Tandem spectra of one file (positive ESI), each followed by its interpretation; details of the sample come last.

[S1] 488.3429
HIGH (> 20 %): [89.060 [C4H9O2+] 103.076 [C5H11O2+] 133.086 [C6H13O3+] 147.102 [C7H15O3+] 193.097 488.343 [precursor]]
MID (5–20 %): [87.045 [C4H7O2+] 177.112 [C8H17O4+] 341.217 [C15H33O8+]]
LOW (≤ 5 %): [104.079 117.091 148.105 149.071 191.128 473.295]
C22H50NO10+; most likely C22H46O10 as [M+NH4]+. No structure assigned. Class: Organooxygen compounds. A better scan would help confirm this. Estimated probability 0.86. Elutes at 175 s.
Candidates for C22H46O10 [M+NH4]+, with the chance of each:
40% CCCOCCOCCOCCOCCOCCOCCOCCOCCOCCOC
11% COCCOCCOCCOCCOCCOCCOCCOCCOCCOC(C)C
49% none of these

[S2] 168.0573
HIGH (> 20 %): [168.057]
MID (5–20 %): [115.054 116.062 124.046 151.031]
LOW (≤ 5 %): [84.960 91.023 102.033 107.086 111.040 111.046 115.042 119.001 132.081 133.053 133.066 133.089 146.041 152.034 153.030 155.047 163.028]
Ion formula probably C9H11ClN+. Possibly formed in the source. Elutes at 179 s.

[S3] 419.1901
HIGH (> 20 %): [83.050 [C5H7O+] 101.060 [C5H9O2+] 111.044 [C6H7O2+] 129.055 [C6H9O3+] 155.070 173.081 217.107 [C10H17O5+] 273.133 [C13H21O6+]]
MID (5–20 %): [89.060 [C4H9O2+] 112.048 123.081 [C8H11O+] 147.065 [C6H11O4+] 156.074 174.084 185.081 [C9H13O4+] 199.096 [C10H15O4+] 203.091 [C9H15O5+] 218.110 229.107 [C11H17O5+] 274.137 291.143 [C13H23O7+] 419.186]
C19H31O10+; most likely C19H30O10 as [M+H]+. No structure assigned. Estimated probability 0.77. Elutes at 177 s.

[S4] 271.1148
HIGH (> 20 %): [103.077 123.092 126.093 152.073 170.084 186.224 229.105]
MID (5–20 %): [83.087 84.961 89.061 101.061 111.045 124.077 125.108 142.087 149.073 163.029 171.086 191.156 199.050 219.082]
Mass differences fit C2H2O to 229.105. Low-mass fragments fit 123.092 C7H11N2+, 103.077 C5H11O2+, 101.061 C5H9O2+, 89.061 C4H9O2+, 83.087 C6H11+. Elutes at 178 s.

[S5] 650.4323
HIGH (> 20 %): [89.060 [C4H9O2+] 103.076 [C5H11O2+] 133.086 [C6H13O3+] 147.101 [C7H15O3+] 177.112 [C8H17O4+] 650.432 [precursor]]
MID (5–20 %): [87.044 [C4H7O2+] 104.079 131.070 [C6H11O3+] 605.372 [C27H57O14+ (loss of C2H7N)]]
LOW (≤ 5 %): [90.064 117.091 [C6H13O2+] 134.089 148.106 175.097 [C8H15O4+] 193.100 221.142 283.179 387.158 447.354 606.387]
C29H64NO14+; most likely C29H60O14 as [M+NH4]+. No structure assigned. Class: Organooxygen compounds. Estimated probability 0.86. Elutes at 177 s.
Candidates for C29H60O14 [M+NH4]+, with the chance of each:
30% CCOCCOCCOCCOCCOCCOCCOCCOCCOCCOCCOCCOCCOCCOC
70% none of these

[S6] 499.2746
HIGH (> 20 %): [89.060 [C4H9O2+] 133.086 [C6H13O3+] 155.070 173.081 217.107 [C10H17O5+] 261.133 [C12H21O6+]]
MID (5–20 %): [83.050 [C5H7O+] 101.060 [C5H9O2+] 111.044 [C6H7O2+] 129.055 [C6H9O3+] 156.074 174.084 177.112 [C8H17O4+] 305.159 [C14H25O7+]]
LOW (≤ 5 %): [87.044 127.075 137.060 199.096 218.110 262.136 371.227]
Tentatively O=C(O)CCCCC(=O)OCCOCCOCCOCCOCCOCCOCCOCCO or a related isomer (C22H42O12, [M+H]+). Estimated probability 0.51. Elutes at 177 s.
Candidates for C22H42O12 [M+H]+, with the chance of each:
40% O=C(O)CCCCC(=O)OCCOCCOCCOCCOCCOCCOCCOCCO
4% O=C(CCCCC(=O)OCCOCCOCCOCCO)OCCOCCOCCOCCO
56% none of these

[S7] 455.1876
HIGH (> 20 %): [239.089 [C10H16NaO5+] 455.188 [precursor]]
MID (5–20 %): [155.070 173.081 240.092]
LOW (≤ 5 %): [89.060 111.044 [C6H7O2+] 129.055 133.086 185.081 203.091 217.107 419.189]
Ion formula probably C20H32NaO10+. Estimated probability 0.66. Elutes at 179 s.

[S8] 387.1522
HIGH (> 20 %): [387.152 [precursor]]
MID (5–20 %): [103.076 [C5H11O2+] 117.091 [C6H13O2+]]
LOW (≤ 5 %): [89.060 [C4H9O2+] 104.079 111.044 [C6H7O2+] 118.094 133.086 [C6H13O3+] 147.101 [C7H15O3+] 155.070 161.117 [C8H17O3+] 173.081 217.106 233.070 [C15H9N2O+] 343.163 [C17H24N2NaO4+ (loss of CO2)] 369.248]
Ion formula probably C18H24N2NaO6+. This ion alone may not settle the call. Estimated probability 0.67. Elutes at 179 s.

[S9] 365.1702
HIGH (> 20 %): [111.044 [C6H7O2+] 155.070 175.050 [C9H7N2O2+] 193.097 [C10H13N2O2+] 213.102 [C13H13N2O+] 259.107 [C14H15N2O3+] 365.170 [precursor]]
MID (5–20 %): [83.050 [C5H7O+] 127.075 [C7H11O2+] 149.071 [C8H9N2O+] 156.073 173.081 214.105 215.118 [C13H15N2O+] 217.107 [C10H17O5+] 231.112 [C13H15N2O2+] 241.097 [C11H15NO5+•] 260.110 277.154 [C15H21N2O3+ (loss of C3H4O3)] 303.133 [C16H19N2O4+ (loss of C2H6O2)] 321.144 [C16H21N2O5+ (loss of C2H4O)] 347.160 [C18H23N2O5+ (loss of H2O)]]
C18H25N2O6+; most likely C18H24N2O6 as [M+H]+. No structure assigned. Estimated probability 0.89. Elutes at 180 s.

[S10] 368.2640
HIGH (> 20 %): [89.060 [C4H9O2+] 133.086 [C6H13O3+] 177.112 [C8H17O4+] 368.264 [precursor]]
MID (5–20 %): [86.097 [C5H12N+] 87.045 [C4H7O2+] 90.063 123.092 131.070 [C6H11O3+] 283.175 [C12H27O7+ (loss of C5H11N)] 297.134 323.206 [C15H31O7+ (loss of C2H7N)]]
LOW (≤ 5 %): [100.076 134.089 149.071 175.096 178.115 221.138 265.164 341.217]
Ion formula probably C17H38NO7+. This ion alone may not settle the call. Estimated probability 0.78. Elutes at 175 s.

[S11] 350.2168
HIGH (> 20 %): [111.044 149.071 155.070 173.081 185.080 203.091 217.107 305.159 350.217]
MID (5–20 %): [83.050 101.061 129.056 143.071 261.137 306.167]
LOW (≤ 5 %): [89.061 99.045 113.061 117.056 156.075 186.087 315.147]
Mass differences fit C2H7N to 305.159. Tentative formulas, best first: C16H32NO7+, score 0.62. Under C16H32NO7+: fragments: 305.159 C14H25O7+, 217.107 C10H17O5+, 203.091 C9H15O5+, 185.080 C9H13O4+, 143.071 C7H11O3+, 129.056 C6H9O3+, 117.056 C5H9O3+, 111.044 C6H7O2+, 101.061 C5H9O2+, 99.045 C5H7O2+, 83.050 C5H7O+. Elutes at 180 s.

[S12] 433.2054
HIGH (> 20 %): [155.070 433.201]
MID (5–20 %): [83.050 [C5H7O+] 111.044 [C6H7O2+] 127.075 [C7H11O2+] 156.073 173.081 217.107 [C10H17O5+] 389.180 [C18H29O9+ (loss of C2H4O)]]
LOW (≤ 5 %): [101.060 113.060 129.055 [C6H9O3+] 174.084 261.133]
[M+H]+ of C20H32O10; best candidate, uncertain: 1,4,7,14,17,20-hexaoxacyclohexacosane-8,13,21,26-tetrone, O=C1CCCCC(=O)OCCOCCOC(=O)CCCCC(=O)OCCOCCO1. Class: Carboxylic acids and derivatives. Estimated probability 0.67. Elutes at 179 s.
Candidates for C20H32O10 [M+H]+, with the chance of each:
67% 1,4,7,14,17,20-hexaoxacyclohexacosane-8,13,21,26-tetrone, O=C1CCCCC(=O)OCCOCCOC(=O)CCCCC(=O)OCCOCCO1
33% none of these

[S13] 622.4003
HIGH (> 20 %): [89.060 [C4H9O2+] 103.076 [C5H11O2+] 133.086 [C6H13O3+] 147.101 [C7H15O3+]]
MID (5–20 %): [87.045 [C4H7O2+] 104.079 117.091 [C6H13O2+] 177.112 [C8H17O4+]]
LOW (≤ 5 %): [90.063 131.070 [C6H11O3+] 134.089 148.104 175.096 221.139 605.373 622.401 [precursor]]
[M+NH4]+ of C27H56O14; best candidate, uncertain: COCCOCCOCCOCCOCCOCCOCCOCCOCCOCCOCCOCCOCCO. Class: Organooxygen compounds. Estimated probability 0.65. Elutes at 176 s.
Candidates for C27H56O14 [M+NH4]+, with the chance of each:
65% COCCOCCOCCOCCOCCOCCOCCOCCOCCOCCOCCOCCOCCO
35% none of these

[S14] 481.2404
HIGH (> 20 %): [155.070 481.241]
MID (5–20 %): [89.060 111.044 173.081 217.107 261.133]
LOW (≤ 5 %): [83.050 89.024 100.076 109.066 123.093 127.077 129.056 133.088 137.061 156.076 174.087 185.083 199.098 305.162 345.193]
Low-mass fragments fit 137.061 C8H9O2+, 127.077 C7H11O2+, 89.060 C4H9O2+, 83.050 C5H7O+. Elutes at 176 s.

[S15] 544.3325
HIGH (> 20 %): [89.060 [C4H9O2+] 133.086 [C6H13O3+] 155.070 173.081 217.107 [C10H17O5+] 261.133 [C12H21O6+]]
MID (5–20 %): [101.060 [C5H9O2+] 111.044 [C6H7O2+] 174.084 177.112 [C8H17O4+] 305.159 349.185 371.227 [C16H35O9+] 393.211 481.264 [C22H41O11+ (loss of C2H9NO)] 482.268 544.331 [precursor]]
LOW (≤ 5 %): [87.044 [C4H7O2+] 103.076 [C5H11O2+] 129.055 [C6H9O3+] 156.074 262.136]
Tentatively CCOCCOCCOCCOCCOCCOCCOCCOCCOC(=O)CCCCC(=O)O or a related isomer (C24H46O12, [M+NH4]+). Estimated probability 0.51. Elutes at 177 s.
Candidates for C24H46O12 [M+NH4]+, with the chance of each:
37% CCOCCOCCOCCOCCOCCOCCOCCOCCOC(=O)CCCCC(=O)O
63% none of these

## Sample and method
Organism: Homo sapiens
Mass spectrometer: Q Exactive
Preparation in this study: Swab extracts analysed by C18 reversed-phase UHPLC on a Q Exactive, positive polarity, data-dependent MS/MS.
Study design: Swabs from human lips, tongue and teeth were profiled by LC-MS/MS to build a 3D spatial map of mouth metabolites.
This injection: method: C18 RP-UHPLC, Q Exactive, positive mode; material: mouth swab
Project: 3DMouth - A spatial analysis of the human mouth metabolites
